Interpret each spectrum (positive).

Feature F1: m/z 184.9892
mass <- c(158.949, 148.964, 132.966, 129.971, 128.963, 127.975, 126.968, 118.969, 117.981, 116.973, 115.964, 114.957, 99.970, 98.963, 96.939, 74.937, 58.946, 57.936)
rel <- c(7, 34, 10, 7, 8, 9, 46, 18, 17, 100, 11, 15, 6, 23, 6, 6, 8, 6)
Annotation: Likely inorganic or metal-containing ion. Confidence 0.80. RT 10.3 min.

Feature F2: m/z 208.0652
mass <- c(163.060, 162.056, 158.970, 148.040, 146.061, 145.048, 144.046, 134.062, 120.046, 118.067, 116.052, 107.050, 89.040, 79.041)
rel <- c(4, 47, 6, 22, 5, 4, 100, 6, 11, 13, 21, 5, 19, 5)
ion <- c(NA, "C6H12NO2S+ (loss of CH2O2)", NA, "C5H10NO2S+ (loss of C2H4O2)", "C6H12NOS+ (loss of CH2O3)", NA, "C6H10NOS+ (loss of CH2O2 + H2O)", "C5H12NOS+ (loss of C2H2O3)", "C4H10NOS+ (loss of C3H4O3)", "C5H12NS+ (loss of C2H2O4)", "C5H10NS+ (loss of C2H4O4)", "C7H7O+", NA, NA)
Annotation: Ion C7H14NO4S+, likely [M+H]+ of C7H13NO4S; structure open. This scan alone may not settle the call. Confidence 0.72. RT 2.4 min.

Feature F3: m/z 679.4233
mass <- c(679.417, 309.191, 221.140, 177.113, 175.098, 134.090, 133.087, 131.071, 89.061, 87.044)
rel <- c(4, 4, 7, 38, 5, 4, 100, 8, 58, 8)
ion <- c(NA, "C14H29O7+", "C10H21O5+", "C8H17O4+", NA, NA, "C6H13O3+", "C6H11O3+", "C4H9O2+", "C4H7O2+")
Annotation: Tentatively HO-PEG15-OH, OCCOCCOCCOCCOCCOCCOCCOCCOCCOCCOCCOCCOCCOCCOCCO (C30H62O16, [M+H]+). Class: Organooxygen compounds. Confidence 0.69. RT 3.7 min.
Candidates for C30H62O16 [M+H]+, with the chance of each: HO-PEG15-OH, OCCOCCOCCOCCOCCOCCOCCOCCOCCOCCOCCOCCOCCOCCOCCO: 0.69; other: 0.31

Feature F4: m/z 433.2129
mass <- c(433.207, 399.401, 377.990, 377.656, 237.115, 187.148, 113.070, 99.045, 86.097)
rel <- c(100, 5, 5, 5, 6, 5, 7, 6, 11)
ion <- c("precursor", NA, NA, NA, NA, "C14H19+", "C5H9N2O+", "C5H7O2+", "C5H12N+")
Annotation: Tentative composition C26H29N2O4+. Confidence 0.55. RT 3.1 min.
Candidates for C26H28N2O4 [M+H]+, with the chance of each: COc1ccc(C(=C(c2ccccc2)[N+](=O)[O-])c2ccc(OCCCN(C)C)cc2)cc1: 0.43; other: 0.57

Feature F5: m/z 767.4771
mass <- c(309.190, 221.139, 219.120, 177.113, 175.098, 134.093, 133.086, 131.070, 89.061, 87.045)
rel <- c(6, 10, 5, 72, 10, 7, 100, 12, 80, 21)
ion <- c("C14H29O7+", "C10H21O5+", "C10H19O5+", NA, "C8H15O4+", NA, "C6H13O3+", "C6H11O3+", "C4H9O2+", "C4H7O2+")
Annotation: Tentatively HO-PEG17-OH, OCCOCCOCCOCCOCCOCCOCCOCCOCCOCCOCCOCCOCCOCCOCCOCCOCCO (C34H70O18, [M+H]+). Confidence 0.54. RT 3.8 min.
Candidates for C34H70O18 [M+H]+, with the chance of each: HO-PEG17-OH, OCCOCCOCCOCCOCCOCCOCCOCCOCCOCCOCCOCCOCCOCCOCCOCCOCCO: 0.54; other: 0.46

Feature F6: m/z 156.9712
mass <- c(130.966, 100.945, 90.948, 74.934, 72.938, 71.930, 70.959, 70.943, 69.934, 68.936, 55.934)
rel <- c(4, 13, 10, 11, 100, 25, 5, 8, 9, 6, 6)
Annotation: Likely inorganic or metal-containing ion. Confidence 0.80. RT 13.6 min.

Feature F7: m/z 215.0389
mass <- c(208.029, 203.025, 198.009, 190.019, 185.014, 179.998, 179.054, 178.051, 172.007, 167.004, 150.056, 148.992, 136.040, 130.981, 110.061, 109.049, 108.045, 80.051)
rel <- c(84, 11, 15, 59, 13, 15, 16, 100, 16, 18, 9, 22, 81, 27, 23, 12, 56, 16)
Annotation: Likely calcium adduct ion: CaC8H14NOCl+. Confidence 0.61. RT 3.0 min.

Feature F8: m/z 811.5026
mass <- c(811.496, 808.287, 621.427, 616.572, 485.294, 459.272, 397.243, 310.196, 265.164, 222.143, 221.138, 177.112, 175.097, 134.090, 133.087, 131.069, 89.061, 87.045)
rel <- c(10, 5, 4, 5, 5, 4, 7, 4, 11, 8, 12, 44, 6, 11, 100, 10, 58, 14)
ion <- c(NA, NA, NA, NA, "C22H45O11+", "C20H43O11+", "C18H37O9+", NA, "C12H25O6+", NA, "C10H21O5+", "C8H17O4+", "C8H15O4+", NA, "C6H13O3+", "C6H11O3+", "C4H9O2+", "C4H7O2+")
Annotation: Ion C36H75O19+, likely [M+H]+ of C36H74O19; structure open. Class: Organooxygen compounds. Confidence 0.70. RT 3.9 min.
Candidates for C36H74O19 [M+H]+, with the chance of each: OCCOCCOCCOCCOCCOCCOCCOCCOCCOCCOCCOCCOCCOCCOCCOCCOCCOCCO: 0.44; other: 0.56

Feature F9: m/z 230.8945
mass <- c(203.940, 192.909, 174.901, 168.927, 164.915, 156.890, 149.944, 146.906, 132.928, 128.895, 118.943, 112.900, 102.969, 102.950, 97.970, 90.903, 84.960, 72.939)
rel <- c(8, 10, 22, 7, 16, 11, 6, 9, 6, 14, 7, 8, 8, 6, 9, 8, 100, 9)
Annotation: Likely inorganic or metal-containing ion. Confidence 0.80. RT 13.5 min.

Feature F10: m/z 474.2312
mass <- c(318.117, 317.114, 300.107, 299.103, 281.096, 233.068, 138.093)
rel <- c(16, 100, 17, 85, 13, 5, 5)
ion <- c(NA, NA, NA, NA, "C21H13O+", "C15H9N2O+", NA)
Annotation: Tentative composition C24H32N3O7+. Confidence 0.73. RT 3.9 min.

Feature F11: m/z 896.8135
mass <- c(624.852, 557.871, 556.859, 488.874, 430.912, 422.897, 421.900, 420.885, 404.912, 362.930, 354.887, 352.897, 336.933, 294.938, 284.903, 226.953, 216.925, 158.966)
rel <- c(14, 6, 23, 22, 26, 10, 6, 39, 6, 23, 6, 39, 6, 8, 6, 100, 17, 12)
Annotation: Likely salt cluster ion: C12H12O24ClNa14+. Confidence 0.59. RT 13.1 min.

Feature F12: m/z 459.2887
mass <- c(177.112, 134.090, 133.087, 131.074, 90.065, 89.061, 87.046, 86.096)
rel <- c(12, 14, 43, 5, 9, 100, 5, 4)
ion <- c("C8H17O4+ (piece *CCOCCOCCOCCO)", NA, NA, NA, NA, "C4H9O2+ (piece *CCOCCO)", NA, NA)
Annotation: [M+H]+ of C20H42O11, probably decaethylene glycol, OCCOCCOCCOCCOCCOCCOCCOCCOCCOCCO. Class: Organooxygen compounds. Confidence 0.85. RT 3.3 min.
Candidates for C20H42O11 [M+H]+, with the chance of each: decaethylene glycol, OCCOCCOCCOCCOCCOCCOCCOCCOCCOCCO: 0.85; other: 0.15

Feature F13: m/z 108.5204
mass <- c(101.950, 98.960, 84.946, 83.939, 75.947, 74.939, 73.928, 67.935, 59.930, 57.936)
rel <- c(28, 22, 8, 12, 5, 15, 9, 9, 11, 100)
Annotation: Likely inorganic or metal-containing ion. Confidence 0.80. RT 13.3 min.

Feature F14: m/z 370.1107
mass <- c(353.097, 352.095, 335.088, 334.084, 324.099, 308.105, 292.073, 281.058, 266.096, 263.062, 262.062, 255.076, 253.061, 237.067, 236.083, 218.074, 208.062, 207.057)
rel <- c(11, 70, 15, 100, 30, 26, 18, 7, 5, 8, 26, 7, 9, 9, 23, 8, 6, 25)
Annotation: Likely iron adduct ion: FeC16H26O6+. Confidence 0.78. RT 3.0 min.

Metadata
Species: Homo sapiens
Instrument: maXis
Preparation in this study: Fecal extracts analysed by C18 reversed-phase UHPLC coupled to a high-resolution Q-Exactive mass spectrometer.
Clinical group: Crohn's disease
Material: feces
Study: IBD Severity Part 2 Human Samples
Repository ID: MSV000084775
